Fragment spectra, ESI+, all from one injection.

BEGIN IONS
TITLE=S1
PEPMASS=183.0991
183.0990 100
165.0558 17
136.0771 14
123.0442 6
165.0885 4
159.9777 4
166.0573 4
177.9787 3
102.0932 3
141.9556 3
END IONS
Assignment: Neutral losses: H2O to 165.0885. tR 47 s.

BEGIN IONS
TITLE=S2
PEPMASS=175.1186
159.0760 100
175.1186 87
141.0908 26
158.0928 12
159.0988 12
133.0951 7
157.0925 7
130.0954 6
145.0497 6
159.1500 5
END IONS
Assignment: Best ion formula, uncertain: C6H15N4O2+. This scan alone may not settle the call. tR 49 s.

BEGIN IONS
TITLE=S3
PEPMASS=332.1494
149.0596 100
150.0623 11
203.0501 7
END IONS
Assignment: [M+NH4]+ of C18H18O5; a weak lead is Diethylene glycol dibenzoate, O=C(OCCOCCOC(=O)c1ccccc1)c1ccccc1 or something close to it. Estimated probability 0.52. tR 51 s.
Candidates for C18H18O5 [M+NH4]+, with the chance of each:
  Diethylene glycol dibenzoate, O=C(OCCOCCOC(=O)c1ccccc1)c1ccccc1: 37%
  something else: 63%
Assigned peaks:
  149.0596 C9H9O2+

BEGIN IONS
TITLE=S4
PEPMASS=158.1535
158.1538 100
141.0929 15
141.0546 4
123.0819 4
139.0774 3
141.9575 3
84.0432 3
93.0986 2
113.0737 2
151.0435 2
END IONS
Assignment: No annotation. tR 53 s.

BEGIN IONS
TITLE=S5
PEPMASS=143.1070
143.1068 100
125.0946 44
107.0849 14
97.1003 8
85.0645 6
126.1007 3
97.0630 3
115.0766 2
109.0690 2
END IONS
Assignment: Ion formula C8H15O2+; adduct and structure open. This scan alone may not settle the call. tR 54 s.

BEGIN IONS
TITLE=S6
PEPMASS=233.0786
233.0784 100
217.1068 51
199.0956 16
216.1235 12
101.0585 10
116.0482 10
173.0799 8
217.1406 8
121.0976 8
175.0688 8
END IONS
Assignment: Not annotated. tR 54 s.

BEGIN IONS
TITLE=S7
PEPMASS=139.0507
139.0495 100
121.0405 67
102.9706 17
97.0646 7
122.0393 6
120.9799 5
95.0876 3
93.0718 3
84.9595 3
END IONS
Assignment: C6H7N2O2+; most likely C6H6N2O2 as [M+H]+. No structure assigned. Estimated probability 0.82. tR 55 s.
Candidates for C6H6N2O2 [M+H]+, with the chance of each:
  Urocanic acid, O=C(O)C=Cc1cnc[nH]1: 30%
  2-aminonicotinic acid, Nc1ncccc1C(=O)O: 19%
  something else: 51%
Assigned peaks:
  139.0495 C6H7N2O2+ precursor
  121.0405 C6H5N2O+

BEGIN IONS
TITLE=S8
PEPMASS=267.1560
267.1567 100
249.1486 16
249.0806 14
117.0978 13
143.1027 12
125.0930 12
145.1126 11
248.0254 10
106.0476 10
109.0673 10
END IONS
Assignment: Best ion formula, uncertain: C13H24NaO4+. This scan alone may not settle the call. tR 57 s.

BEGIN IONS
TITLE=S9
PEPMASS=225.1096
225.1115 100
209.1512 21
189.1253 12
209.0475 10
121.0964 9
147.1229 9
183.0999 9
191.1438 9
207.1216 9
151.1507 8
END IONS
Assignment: Best ion formula, uncertain: C10H18NaO4+. This scan alone may not settle the call. tR 57 s.

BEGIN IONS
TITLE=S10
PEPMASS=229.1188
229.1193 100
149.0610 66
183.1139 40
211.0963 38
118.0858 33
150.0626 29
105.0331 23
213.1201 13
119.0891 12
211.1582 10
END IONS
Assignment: Best ion formula, uncertain: C10H17N2O4+. This scan alone may not settle the call. tR 59 s.

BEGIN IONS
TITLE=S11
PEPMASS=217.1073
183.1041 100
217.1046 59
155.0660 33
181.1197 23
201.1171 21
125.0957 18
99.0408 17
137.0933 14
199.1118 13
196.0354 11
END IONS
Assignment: Not annotated. tR 59 s.

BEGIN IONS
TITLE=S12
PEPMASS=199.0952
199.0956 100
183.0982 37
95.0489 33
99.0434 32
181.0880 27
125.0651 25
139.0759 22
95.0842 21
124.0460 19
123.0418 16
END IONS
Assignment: Best ion formula, uncertain: C10H15O4+. This scan alone may not settle the call. tR 62 s.

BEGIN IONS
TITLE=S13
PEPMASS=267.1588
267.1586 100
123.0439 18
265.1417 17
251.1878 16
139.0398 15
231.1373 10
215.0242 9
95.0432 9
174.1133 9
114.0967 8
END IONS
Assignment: C15H23O4+; most likely C15H22O4 as [M+H]+. No structure assigned. tR 62 s.

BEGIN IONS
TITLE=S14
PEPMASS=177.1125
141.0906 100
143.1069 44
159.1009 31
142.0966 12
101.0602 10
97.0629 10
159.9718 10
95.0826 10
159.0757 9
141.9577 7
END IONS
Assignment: C8H17O4+; most likely C8H16O4 as [M+H]+. No structure assigned. This scan alone may not settle the call. Estimated probability 0.89. tR 63 s.
Assigned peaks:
  159.1009 C8H15O3+
  141.0906 C8H13O2+
  101.0602 C5H9O2+

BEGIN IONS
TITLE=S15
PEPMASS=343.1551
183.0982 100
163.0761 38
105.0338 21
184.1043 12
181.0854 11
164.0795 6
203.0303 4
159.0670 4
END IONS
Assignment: Best ion formula, uncertain: C20H23O5+. Much of the strong signal is not assigned to this ion. tR 63 s.

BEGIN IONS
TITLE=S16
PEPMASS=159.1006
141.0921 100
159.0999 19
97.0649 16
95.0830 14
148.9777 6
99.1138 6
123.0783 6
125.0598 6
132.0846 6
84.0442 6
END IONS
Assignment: C8H15O3+; most likely C8H14O3 as [M+H]+. No structure assigned. This scan alone may not settle the call. Estimated probability 0.78. tR 64 s.
Assigned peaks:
  159.0999 C8H15O3+ precursor
  141.0921 C8H13O2+
  125.0598 C7H9O2+
  97.0649 C6H9O+

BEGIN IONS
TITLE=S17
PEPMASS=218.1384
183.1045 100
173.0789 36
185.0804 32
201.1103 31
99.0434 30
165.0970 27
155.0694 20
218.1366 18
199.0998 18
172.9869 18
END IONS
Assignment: Ion formula C10H20NO4+; adduct and structure open. tR 64 s.

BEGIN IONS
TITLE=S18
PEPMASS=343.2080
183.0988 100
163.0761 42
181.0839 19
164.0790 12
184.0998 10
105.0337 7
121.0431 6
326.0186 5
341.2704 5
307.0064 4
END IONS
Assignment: Ion formula C16H32NaO6+; adduct and structure open. This scan alone may not settle the call. Estimated probability 0.95. tR 67 s.
Assigned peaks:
  183.0988 C8H16NaO3+
  181.0839 C8H14NaO3+
  163.0761 C10H11O2+
  105.0337 C7H5O+

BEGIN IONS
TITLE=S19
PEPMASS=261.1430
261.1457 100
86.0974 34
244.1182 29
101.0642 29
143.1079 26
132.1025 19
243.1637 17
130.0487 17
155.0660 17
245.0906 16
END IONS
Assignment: Best ion formula, uncertain: C11H21N2O5+. This scan alone may not settle the call. tR 69 s.

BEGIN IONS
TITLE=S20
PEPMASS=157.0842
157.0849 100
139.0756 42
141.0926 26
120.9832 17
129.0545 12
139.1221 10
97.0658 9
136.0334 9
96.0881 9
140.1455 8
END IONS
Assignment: Best ion formula, uncertain: C6H14NaO3+. This scan alone may not settle the call. tR 72 s.

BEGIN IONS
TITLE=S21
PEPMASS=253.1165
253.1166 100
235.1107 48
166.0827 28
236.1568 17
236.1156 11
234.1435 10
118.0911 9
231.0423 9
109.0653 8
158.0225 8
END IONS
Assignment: Best ion formula, uncertain: C12H17N2O4+. This scan alone may not settle the call. tR 76 s.

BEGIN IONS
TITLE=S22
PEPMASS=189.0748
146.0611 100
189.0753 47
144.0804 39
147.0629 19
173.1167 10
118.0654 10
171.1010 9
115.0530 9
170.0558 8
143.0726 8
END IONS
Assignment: Not annotated. tR 81 s.

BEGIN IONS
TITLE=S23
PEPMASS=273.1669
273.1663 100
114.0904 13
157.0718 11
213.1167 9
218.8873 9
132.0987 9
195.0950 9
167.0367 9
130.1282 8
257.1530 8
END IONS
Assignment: Not annotated. tR 84 s.

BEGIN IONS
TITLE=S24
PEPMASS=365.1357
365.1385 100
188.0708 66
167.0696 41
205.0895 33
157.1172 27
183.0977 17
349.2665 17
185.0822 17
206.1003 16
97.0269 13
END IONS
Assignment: Best ion formula, uncertain: C20H22NaO5+. Another ion of the same compound would help confirm this. tR 87 s.

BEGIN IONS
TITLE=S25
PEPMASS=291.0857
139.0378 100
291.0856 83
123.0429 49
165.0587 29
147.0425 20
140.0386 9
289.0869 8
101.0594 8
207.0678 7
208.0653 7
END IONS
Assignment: Ion formula C15H15O6+; adduct and structure open. This scan alone may not settle the call. Estimated probability 0.97. tR 95 s.
Candidates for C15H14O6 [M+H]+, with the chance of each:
  epicatechin, Oc1cc(O)c2c(c1)OC(c1ccc(O)c(O)c1)C(O)C2: 23%
  2-(2,3-dihydroxyphenyl)-3,4-dihydro-2H-chromene-3,5,7-triol, Oc1cc(O)c2c(c1)OC(c1cccc(O)c1O)C(O)C2: 7%
  3`,4,4`,5,7-Pentahydroxyflavan, Oc1cc(O)c2c(c1)OC(c1ccc(O)c(O)c1)CC2O: 4%
  something else: 66%
Assigned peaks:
  291.0856 C15H15O6+ precursor
  139.0378 C7H7O3+
  123.0429 C7H7O2+
  101.0594 C5H9O2+

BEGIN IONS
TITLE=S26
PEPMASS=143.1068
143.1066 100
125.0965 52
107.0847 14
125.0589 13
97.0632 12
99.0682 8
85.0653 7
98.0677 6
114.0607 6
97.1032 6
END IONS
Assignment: C8H15O2+; most likely C8H14O2 as [M+H]+. No structure assigned. This scan alone may not settle the call. Estimated probability 0.88. tR 98 s.
Candidates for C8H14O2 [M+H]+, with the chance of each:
  CCCC1CCCC(=O)O1: 20%
  2-hydroxy-2,5,5-trimethylcyclopentan-1-one, CC1(C)CCC(C)(O)C1=O: 4%
  gamma-Octanolactone, CCCCC1CCC(=O)O1: 3%
  3,6-Octanedione, CCC(=O)CCC(=O)CC: 3%
  something else: 70%
Assigned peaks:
  143.1066 C8H15O2+ precursor
  125.0965 C8H13O+
  107.0847 C8H11+
  85.0653 C5H9O+

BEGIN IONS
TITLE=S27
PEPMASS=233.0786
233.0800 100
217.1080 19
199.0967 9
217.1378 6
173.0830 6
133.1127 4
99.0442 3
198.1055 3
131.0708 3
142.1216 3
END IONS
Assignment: Best ion formula, uncertain: C11H14NaO4+. Another ion of the same compound would help confirm this. tR 100 s.

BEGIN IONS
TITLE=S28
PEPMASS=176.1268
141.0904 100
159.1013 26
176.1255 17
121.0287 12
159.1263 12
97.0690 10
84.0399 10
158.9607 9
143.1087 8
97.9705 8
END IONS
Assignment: Best ion formula, uncertain: C8H18NO3+. Estimated probability 0.62. tR 102 s.
Candidates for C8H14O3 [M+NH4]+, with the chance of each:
  7-keto-n-caprylic acid, CC(=O)CCCCCC(=O)O: 16%
  something else: 84%
Assigned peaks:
  159.1013 C8H15O3+
  141.0904 C8H13O2+

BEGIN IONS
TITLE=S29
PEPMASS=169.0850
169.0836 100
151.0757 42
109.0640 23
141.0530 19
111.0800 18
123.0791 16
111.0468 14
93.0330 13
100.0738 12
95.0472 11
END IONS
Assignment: Neutral losses: C2H4 to 141.0530, CH2O2 to 123.0791, C2H4O2 to 109.0640. tR 103 s.

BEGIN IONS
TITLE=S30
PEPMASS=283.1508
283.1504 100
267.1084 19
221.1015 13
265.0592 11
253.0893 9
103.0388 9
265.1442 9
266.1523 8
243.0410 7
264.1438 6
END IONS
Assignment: Small ions: 103.0388 C4H7O3+. tR 110 s.

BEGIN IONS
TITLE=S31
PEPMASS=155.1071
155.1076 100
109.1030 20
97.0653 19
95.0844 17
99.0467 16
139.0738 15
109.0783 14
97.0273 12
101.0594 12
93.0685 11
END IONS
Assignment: Ion formula C9H15O2+; adduct and structure open. tR 111 s.

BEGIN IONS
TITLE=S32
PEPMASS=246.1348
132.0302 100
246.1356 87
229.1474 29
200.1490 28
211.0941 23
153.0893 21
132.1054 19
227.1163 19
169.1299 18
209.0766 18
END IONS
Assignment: Best ion formula, uncertain: C11H20NO5+. This scan alone may not settle the call. tR 112 s.

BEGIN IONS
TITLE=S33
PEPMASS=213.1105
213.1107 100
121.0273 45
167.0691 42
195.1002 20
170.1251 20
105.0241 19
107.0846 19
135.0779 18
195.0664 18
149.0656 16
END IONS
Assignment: Best ion formula, uncertain: C11H17O4+. This scan alone may not settle the call. Much of the strong signal is not assigned to this ion. tR 112 s.

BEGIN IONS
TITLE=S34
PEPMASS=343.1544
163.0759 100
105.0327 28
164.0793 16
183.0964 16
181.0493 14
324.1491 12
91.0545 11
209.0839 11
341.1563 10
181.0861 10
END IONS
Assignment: Likely Di(propylene glycol) dibenzoate, CC(COCC(C)OC(=O)c1ccccc1)OC(=O)c1ccccc1 or a close isomer (C20H22O5, [M+H]+). Estimated probability 0.75. tR 113 s.
Candidates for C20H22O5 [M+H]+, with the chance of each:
  Di(propylene glycol) dibenzoate, CC(COCC(C)OC(=O)c1ccccc1)OC(=O)c1ccccc1: 43%
  3-(3-benzoyloxypropoxy)propyl benzoate, O=C(OCCCOCCCOC(=O)c1ccccc1)c1ccccc1: 7%
  2-(2-benzoyloxypropoxy)propyl benzoate, CC(COC(=O)c1ccccc1)OCC(C)OC(=O)c1ccccc1: 6%
  something else: 44%
Assigned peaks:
  181.0861 C10H13O3+
  181.0493 C9H9O4+
  163.0759 C10H11O2+
  105.0327 C7H5O+
  91.0545 C7H7+

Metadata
Organism listed for the study: Homo sapiens
Instrument: maXis
Preparation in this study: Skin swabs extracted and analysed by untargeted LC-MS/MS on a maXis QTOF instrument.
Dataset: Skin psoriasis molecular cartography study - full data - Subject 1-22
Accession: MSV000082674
